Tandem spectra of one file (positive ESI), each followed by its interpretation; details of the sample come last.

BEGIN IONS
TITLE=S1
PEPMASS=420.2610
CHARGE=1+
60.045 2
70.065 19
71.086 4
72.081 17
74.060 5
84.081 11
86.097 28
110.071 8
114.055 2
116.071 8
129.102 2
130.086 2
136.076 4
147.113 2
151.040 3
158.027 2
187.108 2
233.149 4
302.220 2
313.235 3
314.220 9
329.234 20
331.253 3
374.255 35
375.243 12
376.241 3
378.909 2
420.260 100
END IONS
Losses from the precursor: CH2O2 to 374.255. Low-mass fragments fit 116.071 C5H10NO2+, 114.055 C5H8NO2+, 86.097 C5H12N+, 84.081 C5H10N+, 74.060 C3H8NO+, 72.081 C4H10N+, 71.086 C5H11+, 70.065 C4H8N+, 60.045 C2H6NO+. Possible markers: 86.097 (leucine or isoleucine immonium), 84.081 (lysine or pipecolate immonium), 70.065 (proline immonium). No confident formula. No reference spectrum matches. Retention time: 1.6 min.

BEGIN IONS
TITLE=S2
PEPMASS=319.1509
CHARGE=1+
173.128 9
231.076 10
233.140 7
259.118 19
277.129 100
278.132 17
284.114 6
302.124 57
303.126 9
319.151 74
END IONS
Tentative composition C14H19N6O3+. Confidence 0.77. Retention time: 1.7 min.
Peaks: 231.076 C12H11N2O3+ (loss of C2H8N4); 233.140 C12H17N4O+ (loss of C2H2N2O2); 259.118 C13H15N4O2+ (loss of CH4N2O); 277.129 C13H17N4O3+ (loss of CH2N2); 284.114 C14H14N5O2+ (loss of H2O + NH3); 302.124 C14H16N5O3+ (loss of NH3); 319.151 C14H19N6O3+ precursor

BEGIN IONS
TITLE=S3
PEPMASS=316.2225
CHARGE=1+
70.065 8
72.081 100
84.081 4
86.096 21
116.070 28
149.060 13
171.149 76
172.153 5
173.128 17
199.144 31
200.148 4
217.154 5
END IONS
[M+H]+ of C15H29N3O4; probably CC(C)C(N)C(=O)NC(C(=O)NC(C(=O)O)C(C)C)C(C)C or a near isomer. Confidence 0.71. Retention time: 1.7 min.
Peaks: 70.065 C4H8N+; 72.081 C4H10N+; 84.081 C5H10N+; 86.096 C5H12N+; 116.070 C5H10NO2+; 149.060 C9H9O2+; 171.149 C9H19N2O+; 173.128 C8H17N2O2+; 199.144 C10H19N2O2+; 217.154 C10H21N2O3+ (loss of C5H9NO)
Candidates for C15H29N3O4 [M+H]+, with the chance of each: 0.71 CC(C)C(N)C(=O)NC(C(=O)NC(C(=O)O)C(C)C)C(C)C; 0.29 something else

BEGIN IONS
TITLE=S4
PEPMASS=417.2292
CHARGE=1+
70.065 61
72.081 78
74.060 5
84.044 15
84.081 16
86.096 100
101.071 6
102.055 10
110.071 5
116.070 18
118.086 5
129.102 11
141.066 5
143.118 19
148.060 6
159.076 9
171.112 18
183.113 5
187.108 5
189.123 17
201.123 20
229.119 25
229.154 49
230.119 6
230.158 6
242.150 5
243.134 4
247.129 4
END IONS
Low-mass fragments fit 118.086 C5H12NO2+, 116.070 C5H10NO2+, 102.055 C4H8NO2+, 101.071 C4H9N2O+, 86.096 C5H12N+, 84.081 C5H10N+, 84.044 C4H6NO+, 72.081 C4H10N+, 70.065 C4H8N+. Possible markers: 86.096 (leucine or isoleucine immonium), 84.081 (lysine or pipecolate immonium), 70.065 (proline immonium). No confident formula. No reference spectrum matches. Retention time: 1.7 min.

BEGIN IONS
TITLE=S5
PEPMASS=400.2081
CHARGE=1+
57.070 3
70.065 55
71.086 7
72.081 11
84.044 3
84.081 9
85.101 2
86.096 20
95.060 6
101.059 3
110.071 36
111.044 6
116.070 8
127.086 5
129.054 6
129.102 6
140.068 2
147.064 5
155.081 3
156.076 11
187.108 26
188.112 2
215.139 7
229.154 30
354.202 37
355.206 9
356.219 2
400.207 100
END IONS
Likely formula C18H29N3O7 ([M+H]+, ion C18H30N3O7+). Confidence 0.74. Retention time: 1.7 min.
Peaks: 57.070 C4H9+; 70.065 C4H8N+; 71.086 C5H11+; 72.081 C4H10N+; 84.044 C4H6NO+; 84.081 C5H10N+; 85.101 C6H13+; 86.096 C5H12N+; 95.060 C5H7N2+; 101.059 C5H9O2+; 110.071 C5H8N3+; 111.044 C6H7O2+; 116.070 C5H10NO2+; 127.086 C6H11N2O+; 129.054 C6H9O3+; 129.102 C6H13N2O+; 147.064 C6H11O4+; 155.081 C7H11N2O2+; 156.076 C6H10N3O2+; 187.108 C8H15N2O3+; 215.139 C10H19N2O3+; 229.154 C11H21N2O3+; 354.202 C17H28N3O5+ (loss of CH2O2); 356.219 C17H30N3O5+ (loss of CO2); 400.207 C18H30N3O7+ precursor

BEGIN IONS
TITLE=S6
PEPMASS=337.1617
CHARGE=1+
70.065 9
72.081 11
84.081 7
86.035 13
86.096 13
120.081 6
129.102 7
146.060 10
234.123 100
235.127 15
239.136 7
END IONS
Reads as metal adduct ion. Confidence 0.54. Retention time: 1.7 min.

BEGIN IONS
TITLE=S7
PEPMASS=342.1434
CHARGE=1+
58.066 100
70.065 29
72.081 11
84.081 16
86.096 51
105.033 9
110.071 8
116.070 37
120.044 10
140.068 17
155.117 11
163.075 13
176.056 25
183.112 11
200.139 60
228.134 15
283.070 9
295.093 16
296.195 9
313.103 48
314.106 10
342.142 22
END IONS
Tentative composition C13H25N3NaO4S+. Another ion of the same compound would help confirm this. Confidence 0.58. Retention time: 1.7 min.
Peaks: 58.066 C3H8N+; 70.065 C4H8N+; 72.081 C4H10N+; 84.081 C5H10N+; 86.096 C5H12N+; 105.033 C7H5O+; 110.071 C5H8N3+; 116.070 C5H10NO2+; 120.044 C7H6NO+; 140.068 C5H11NNaO2+; 155.117 C8H15N2O+; 163.075 C10H11O2+; 183.112 C9H15N2O2+; 200.139 C9H18N3O2+; 228.134 C10H18N3O3+; 283.070 C10H16N2NaO4S+ (loss of C3H9N); 342.142 C13H25N3NaO4S+ precursor

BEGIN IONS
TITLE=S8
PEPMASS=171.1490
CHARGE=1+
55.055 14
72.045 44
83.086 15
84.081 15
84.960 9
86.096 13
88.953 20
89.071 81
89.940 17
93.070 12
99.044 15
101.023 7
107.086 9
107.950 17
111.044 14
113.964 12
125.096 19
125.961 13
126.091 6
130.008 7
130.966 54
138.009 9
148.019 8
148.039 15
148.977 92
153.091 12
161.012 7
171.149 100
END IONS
Tentative composition C9H19N2O+. Retention time: 1.7 min.

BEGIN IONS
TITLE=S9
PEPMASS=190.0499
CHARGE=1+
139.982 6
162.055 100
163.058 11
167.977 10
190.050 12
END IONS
[M+H]+ of C10H7NO3; best candidate, uncertain: Kynurenic acid, O=C(O)c1cc(=O)c2ccccc2[nH]1. Likely class: Quinolines and derivatives. Confidence 0.60. Retention time: 1.7 min.
Peaks: 162.055 C9H8NO2+ (loss of CO); 190.050 C10H8NO3+ precursor
Candidates for C10H7NO3 [M+H]+, with the chance of each: 0.60 Kynurenic acid, O=C(O)c1cc(=O)c2ccccc2[nH]1; 0.40 something else

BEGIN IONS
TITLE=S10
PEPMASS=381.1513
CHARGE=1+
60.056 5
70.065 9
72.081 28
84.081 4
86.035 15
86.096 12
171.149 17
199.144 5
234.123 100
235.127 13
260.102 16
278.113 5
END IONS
Low-mass fragments fit 86.096 C5H12N+, 72.081 C4H10N+, 70.065 C4H8N+. No confident formula. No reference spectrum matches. Retention time: 1.7 min.

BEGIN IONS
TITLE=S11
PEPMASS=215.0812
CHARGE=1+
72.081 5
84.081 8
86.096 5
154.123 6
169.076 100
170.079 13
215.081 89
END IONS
Likely formula C12H10N2O2 ([M+H]+, ion C12H11N2O2+). Confidence 0.85. Retention time: 1.7 min.
Peaks: 169.076 C11H9N2+ (loss of CH2O2); 215.081 C12H11N2O2+ precursor
Candidates for C12H10N2O2 [M+H]+, with the chance of each: 0.48 4,9-dihydro-3H-pyrido[3,4-b]indole-3-carboxylic acid, O=C(O)C1Cc2c([nH]c3ccccc23)C=N1; 0.52 something else

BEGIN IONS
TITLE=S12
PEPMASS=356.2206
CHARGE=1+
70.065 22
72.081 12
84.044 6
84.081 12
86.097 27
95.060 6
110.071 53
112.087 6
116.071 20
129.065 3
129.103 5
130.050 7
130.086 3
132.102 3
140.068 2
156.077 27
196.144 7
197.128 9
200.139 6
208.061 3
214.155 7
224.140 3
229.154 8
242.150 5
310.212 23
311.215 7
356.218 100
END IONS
Tentative composition C17H30N3O5+. This scan alone may not settle the call. Confidence 0.55. Retention time: 1.7 min.
Peaks: 70.065 C4H8N+; 72.081 C4H10N+; 84.044 C4H6NO+; 84.081 C5H10N+; 86.097 C5H12N+; 95.060 C5H7N2+; 110.071 C5H8N3+; 112.087 C5H10N3+; 116.071 C5H10NO2+; 129.065 C5H9N2O2+; 129.103 C6H13N2O+; 130.050 C5H8NO3+; 130.086 C6H12NO2+; 132.102 C6H14NO2+; 156.077 C6H10N3O2+; 196.144 C10H18N3O+; 197.128 C10H17N2O2+; 200.139 C9H18N3O2+; 214.155 C10H20N3O2+; 224.140 C11H18N3O2+; 229.154 C11H21N2O3+; 242.150 C11H20N3O3+; 310.212 C16H28N3O3+ (loss of CH2O2); 356.218 C17H30N3O5+ precursor

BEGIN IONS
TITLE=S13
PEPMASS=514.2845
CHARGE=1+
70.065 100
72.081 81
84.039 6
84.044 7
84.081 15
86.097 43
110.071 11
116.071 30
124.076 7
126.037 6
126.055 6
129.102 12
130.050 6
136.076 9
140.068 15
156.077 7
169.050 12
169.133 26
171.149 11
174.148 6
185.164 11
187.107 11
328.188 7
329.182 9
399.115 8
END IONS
Low-mass fragments fit 130.050 C5H8NO3+, 116.071 C5H10NO2+, 86.097 C5H12N+, 84.081 C5H10N+, 84.044 C4H6NO+, 72.081 C4H10N+, 70.065 C4H8N+. Possible markers: 86.097 (leucine or isoleucine immonium), 70.065 (proline immonium). No confident formula. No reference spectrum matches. Retention time: 1.7 min.

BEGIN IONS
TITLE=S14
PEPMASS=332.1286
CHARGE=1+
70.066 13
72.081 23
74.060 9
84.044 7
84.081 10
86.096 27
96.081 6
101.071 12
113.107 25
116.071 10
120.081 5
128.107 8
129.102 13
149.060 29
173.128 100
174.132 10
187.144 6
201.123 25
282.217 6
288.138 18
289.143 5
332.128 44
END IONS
Losses from the precursor: CO2 to 288.138. Low-mass fragments fit 116.071 C5H10NO2+, 113.107 C6H13N2+, 101.071 C4H9N2O+, 96.081 C6H10N+, 86.096 C5H12N+, 84.081 C5H10N+, 84.044 C4H6NO+, 74.060 C3H8NO+, 72.081 C4H10N+, 70.066 C4H8N+. Possible markers: 86.096 (leucine or isoleucine immonium). No confident formula. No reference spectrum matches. Retention time: 1.7 min.

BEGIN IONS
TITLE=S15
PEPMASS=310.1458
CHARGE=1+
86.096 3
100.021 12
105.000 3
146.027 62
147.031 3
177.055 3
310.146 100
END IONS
Ranked ion formulas (unconfirmed): C16H24NO3S+ (96% of fragment height). If right, neutral C16H23NO3S, [M+H]+. If C16H24NO3S+: fragments: 177.055 C10H9O3+, 146.027 C5H8NO2S+, 105.000 C3H5O2S+, 100.021 C4H6NS+, 86.096 C5H12N+. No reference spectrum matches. Retention time: 1.7 min.

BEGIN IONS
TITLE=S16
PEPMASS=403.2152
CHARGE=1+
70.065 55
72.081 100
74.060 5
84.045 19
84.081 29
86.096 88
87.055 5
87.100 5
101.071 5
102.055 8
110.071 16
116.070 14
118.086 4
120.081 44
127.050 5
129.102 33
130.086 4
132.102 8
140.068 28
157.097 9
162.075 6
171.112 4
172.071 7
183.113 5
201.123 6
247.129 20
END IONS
Likely formula C17H30N4O7 ([M+H]+, ion C17H31N4O7+). This scan alone may not settle the call. Confidence 0.74. Retention time: 1.7 min.
Peaks: 70.065 C4H8N+; 72.081 C4H10N+; 74.060 C3H8NO+; 84.045 C4H6NO+; 84.081 C5H10N+; 86.096 C5H12N+; 87.055 C3H7N2O+; 101.071 C4H9N2O+; 102.055 C4H8NO2+; 110.071 C5H8N3+; 116.070 C5H10NO2+; 118.086 C5H12NO2+; 120.081 C8H10N+; 127.050 C5H7N2O2+; 129.102 C6H13N2O+; 130.086 C6H12NO2+; 132.102 C6H14NO2+; 157.097 C7H13N2O2+; 162.075 C6H12NO4+; 171.112 C8H15N2O2+; 172.071 C6H10N3O3+; 183.113 C9H15N2O2+; 201.123 C9H17N2O3+; 247.129 C10H19N2O5+

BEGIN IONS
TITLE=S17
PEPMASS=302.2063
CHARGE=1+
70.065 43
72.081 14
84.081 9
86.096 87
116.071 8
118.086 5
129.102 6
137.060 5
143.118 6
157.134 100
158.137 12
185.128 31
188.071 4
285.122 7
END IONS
[M+H]+ of C14H27N3O4; a weak lead is Ala-Ile-Val, CCC(C)C(NC(=O)C(C)N)C(=O)NC(C(=O)O)C(C)C or something close to it. Confidence 0.55. Retention time: 1.7 min.
Peaks: 70.065 C4H8N+; 72.081 C4H10N+; 84.081 C5H10N+; 86.096 C5H12N+; 116.071 C5H10NO2+; 118.086 C5H12NO2+; 129.102 C6H13N2O+; 137.060 C8H9O2+; 143.118 C7H15N2O+; 157.134 C8H17N2O+; 185.128 C9H17N2O2+
Candidates for C14H27N3O4 [M+H]+, with the chance of each: 0.55 Ala-Ile-Val, CCC(C)C(NC(=O)C(C)N)C(=O)NC(C(=O)O)C(C)C; 0.06 Ala-Leu-Val, CC(C)CC(NC(=O)C(C)N)C(=O)NC(C(=O)O)C(C)C; 0.39 something else

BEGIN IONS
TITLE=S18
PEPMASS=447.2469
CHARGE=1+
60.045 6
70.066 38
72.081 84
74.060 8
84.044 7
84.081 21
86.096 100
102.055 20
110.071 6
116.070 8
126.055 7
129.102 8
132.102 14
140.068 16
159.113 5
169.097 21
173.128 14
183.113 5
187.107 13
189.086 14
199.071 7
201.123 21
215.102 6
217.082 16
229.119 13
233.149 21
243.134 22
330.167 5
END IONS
Likely formula C19H34N4O8 ([M+H]+, ion C19H35N4O8+). This scan alone may not settle the call. Confidence 0.83. Retention time: 1.8 min.
Peaks: 60.045 C2H6NO+; 70.066 C4H8N+; 72.081 C4H10N+; 74.060 C3H8NO+; 84.044 C4H6NO+; 84.081 C5H10N+; 86.096 C5H12N+; 102.055 C4H8NO2+; 110.071 C5H8N3+; 116.070 C5H10NO2+; 126.055 C6H8NO2+; 129.102 C6H13N2O+; 132.102 C6H14NO2+; 159.113 C7H15N2O2+; 169.097 C8H13N2O2+; 173.128 C8H17N2O2+; 183.113 C9H15N2O2+; 187.107 C8H15N2O3+; 189.086 C7H13N2O4+; 199.071 C8H11N2O4+; 201.123 C9H17N2O3+; 215.102 C9H15N2O4+; 217.082 C8H13N2O5+; 229.119 C10H17N2O4+; 233.149 C10H21N2O4+; 243.134 C11H19N2O4+; 330.167 C14H24N3O6+

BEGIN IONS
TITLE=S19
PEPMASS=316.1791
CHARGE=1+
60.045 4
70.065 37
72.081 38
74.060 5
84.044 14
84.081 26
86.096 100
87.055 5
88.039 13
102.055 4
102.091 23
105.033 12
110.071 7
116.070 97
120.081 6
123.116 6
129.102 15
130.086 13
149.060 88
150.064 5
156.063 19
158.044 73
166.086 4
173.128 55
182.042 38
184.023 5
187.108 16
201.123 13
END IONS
Low-mass fragments fit 120.081 C8H10N+, 116.070 C5H10NO2+, 88.039 C3H6NO2+, 86.096 C5H12N+, 84.081 C5H10N+, 84.044 C4H6NO+, 74.060 C3H8NO+, 72.081 C4H10N+, 70.065 C4H8N+. Possible markers: 86.096 (leucine or isoleucine immonium), 84.081 (lysine or pipecolate immonium), 70.065 (proline immonium). No confident formula. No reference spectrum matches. Retention time: 1.8 min.

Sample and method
Species: Mus musculus
MS platform: Q Exactive
Run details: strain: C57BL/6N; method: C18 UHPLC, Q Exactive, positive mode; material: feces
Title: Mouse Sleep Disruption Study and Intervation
